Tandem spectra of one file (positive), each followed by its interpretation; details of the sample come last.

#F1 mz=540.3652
(104.1069 m/z, 100) = C5H14NO+
(184.0733 m/z, 66) = C5H15NO4P+
(86.0964 m/z, 45) = C5H12N+
(540.3665 m/z, 34) = C26H55NO8P+ precursor
(124.9997 m/z, 25) = C2H6O4P+
(60.0810 m/z, 17) = C3H10N+
(71.0729 m/z, 6)
(522.3535 m/z, 5) = C26H53NO7P+ (H2O lost)
(98.9840 m/z, 5) = H4O4P+
(57.0337 m/z, 4)
Ion C26H55NO8P+, likely [M+H]+ of C26H54NO8P; structure open. Eluted at 3.0 min.

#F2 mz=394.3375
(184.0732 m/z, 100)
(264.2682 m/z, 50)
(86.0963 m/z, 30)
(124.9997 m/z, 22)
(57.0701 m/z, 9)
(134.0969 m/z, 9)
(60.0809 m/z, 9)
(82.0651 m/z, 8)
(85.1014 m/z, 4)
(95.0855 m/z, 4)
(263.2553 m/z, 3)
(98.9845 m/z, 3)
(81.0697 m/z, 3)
Low-mass fragments fit 86.0963 C5H12N+, 82.0651 C5H8N+, 60.0809 C3H10N+, 57.0701 C4H9+. Eluted at 4.0 min.

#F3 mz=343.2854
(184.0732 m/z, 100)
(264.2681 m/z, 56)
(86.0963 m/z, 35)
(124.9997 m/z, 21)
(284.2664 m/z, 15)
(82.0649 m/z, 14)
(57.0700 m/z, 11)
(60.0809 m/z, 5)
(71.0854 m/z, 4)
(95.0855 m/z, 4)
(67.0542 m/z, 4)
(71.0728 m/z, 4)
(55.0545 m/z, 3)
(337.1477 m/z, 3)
Low-mass fragments fit 86.0963 C5H12N+, 82.0649 C5H8N+, 60.0809 C3H10N+, 57.0700 C4H9+. Eluted at 4.4 min.

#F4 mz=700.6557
(700.6533 m/z, 100) = C44H87NNaO3+ precursor
(292.2998 m/z, 39) = C20H38N+
(337.2723 m/z, 24) = C21H37O3+
(60.0445 m/z, 9) = C2H6NO+
(67.0542 m/z, 9) = C5H7+
(81.0697 m/z, 7) = C6H9+
(364.2646 m/z, 7)
(69.0336 m/z, 6) = C4H5O+
(262.0167 m/z, 6)
(95.0854 m/z, 5) = C7H11+
(109.9287 m/z, 5)
(196.7896 m/z, 5)
(220.9358 m/z, 5)
(64.0203 m/z, 5)
Probably Cer 44:1;O2, C44H87NO3, as [M+Na]+. Another ion of the same compound would help confirm this. Eluted at 5.4 min.

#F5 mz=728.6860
(728.6876 m/z, 100) = C46H91NNaO3+ precursor
(337.2720 m/z, 53) = C19H38NaO3+
(60.0446 m/z, 39) = C2H6NO+
(81.0698 m/z, 34) = C6H9+
(344.3150 m/z, 31) = C20H42NO3+
(67.0542 m/z, 28) = C5H7+
(55.0544 m/z, 24) = C4H7+
(392.2906 m/z, 12)
(95.0852 m/z, 10) = C7H11+
(292.3003 m/z, 8) = C20H38N+
(69.0699 m/z, 8) = C5H9+
(83.0853 m/z, 8) = C6H11+
(79.0542 m/z, 8) = C6H7+
(544.8365 m/z, 7)
(57.0701 m/z, 6) = C4H9+
(158.9664 m/z, 6)
(71.0854 m/z, 6) = C5H11+
(513.4489 m/z, 6)
Tentatively the lipid Cer 46:1;O2 (C46H91NO3, [M+Na]+). Another ion of the same compound would help confirm this. Eluted at 5.5 min.

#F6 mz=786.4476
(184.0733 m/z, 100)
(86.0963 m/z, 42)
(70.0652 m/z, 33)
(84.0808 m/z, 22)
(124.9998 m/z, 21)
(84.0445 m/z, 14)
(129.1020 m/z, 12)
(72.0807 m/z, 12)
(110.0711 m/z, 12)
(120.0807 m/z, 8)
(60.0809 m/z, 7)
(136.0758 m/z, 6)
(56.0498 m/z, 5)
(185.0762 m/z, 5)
Low-mass fragments fit 136.0758 C8H10NO+, 129.1020 C6H13N2O+, 120.0807 C8H10N+, 110.0711 C5H8N3+, 86.0963 C5H12N+, 84.0808 C5H10N+, 84.0445 C4H6NO+, 72.0807 C4H10N+, 70.0652 C4H8N+, 60.0809 C3H10N+. Possible markers: 84.0808 (lysine or pipecolate immonium), 70.0652 (proline immonium). Eluted at 5.9 min.

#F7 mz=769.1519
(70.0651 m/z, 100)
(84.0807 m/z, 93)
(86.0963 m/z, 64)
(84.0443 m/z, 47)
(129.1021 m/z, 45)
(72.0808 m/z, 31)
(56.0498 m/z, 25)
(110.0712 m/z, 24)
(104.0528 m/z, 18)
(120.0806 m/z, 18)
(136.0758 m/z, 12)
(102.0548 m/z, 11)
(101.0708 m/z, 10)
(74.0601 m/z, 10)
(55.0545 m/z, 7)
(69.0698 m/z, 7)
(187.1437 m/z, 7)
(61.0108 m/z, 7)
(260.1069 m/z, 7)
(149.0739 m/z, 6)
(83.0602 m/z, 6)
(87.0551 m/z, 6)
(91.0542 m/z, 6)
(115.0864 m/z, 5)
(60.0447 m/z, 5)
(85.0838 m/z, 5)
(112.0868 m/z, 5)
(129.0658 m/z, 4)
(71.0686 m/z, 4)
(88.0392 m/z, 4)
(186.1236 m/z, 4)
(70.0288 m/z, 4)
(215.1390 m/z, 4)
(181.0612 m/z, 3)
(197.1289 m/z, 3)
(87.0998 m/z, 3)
Low-mass fragments fit 136.0758 C8H10NO+, 129.1021 C6H13N2O+, 120.0806 C8H10N+, 115.0864 C5H11N2O+, 110.0712 C5H8N3+, 102.0548 C4H8NO2+, 101.0708 C4H9N2O+, 91.0542 C7H7+, 87.0551 C3H7N2O+, 86.0963 C5H12N+, 84.0807 C5H10N+, 84.0443 C4H6NO+, 83.0602 C4H7N2+, 74.0601 C3H8NO+, 72.0808 C4H10N+, 70.0651 C4H8N+, 69.0698 C5H9+, 60.0447 C2H6NO+, 56.0498 C3H6N+, 55.0545 C4H7+. Possible markers: 120.0806 (phenylalanine immonium), 110.0712 (histidine immonium), 86.0963 (leucine or isoleucine immonium). Eluted at 5.9 min.

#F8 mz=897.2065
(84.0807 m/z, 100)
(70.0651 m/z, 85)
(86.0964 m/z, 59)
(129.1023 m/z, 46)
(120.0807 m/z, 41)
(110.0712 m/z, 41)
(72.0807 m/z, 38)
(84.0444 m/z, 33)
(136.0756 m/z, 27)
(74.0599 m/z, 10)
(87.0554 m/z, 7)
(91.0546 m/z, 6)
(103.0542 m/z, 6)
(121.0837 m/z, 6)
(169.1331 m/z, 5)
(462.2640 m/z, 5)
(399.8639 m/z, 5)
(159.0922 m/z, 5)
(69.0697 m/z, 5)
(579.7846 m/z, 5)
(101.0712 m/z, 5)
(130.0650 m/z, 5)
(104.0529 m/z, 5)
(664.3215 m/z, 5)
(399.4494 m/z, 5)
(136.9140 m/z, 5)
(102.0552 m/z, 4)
Low-mass fragments fit 169.1331 C9H17N2O+, 136.0756 C8H10NO+, 130.0650 C9H8N+, 129.1023 C6H13N2O+, 120.0807 C8H10N+, 110.0712 C5H8N3+, 103.0542 C8H7+, 101.0712 C4H9N2O+, 91.0546 C7H7+, 87.0554 C3H7N2O+, 86.0964 C5H12N+, 84.0807 C5H10N+, 84.0444 C4H6NO+, 74.0599 C3H8NO+, 72.0807 C4H10N+, 70.0651 C4H8N+, 69.0697 C5H9+. Possible markers: 136.0756 (tyrosine immonium), 120.0807 (phenylalanine immonium), 110.0712 (histidine immonium). Eluted at 6.0 min.

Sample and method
MS platform: Q Exactive
Method: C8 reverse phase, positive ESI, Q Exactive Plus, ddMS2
Run type: pooled QC
Title: Mice GIMap Stomach Positive
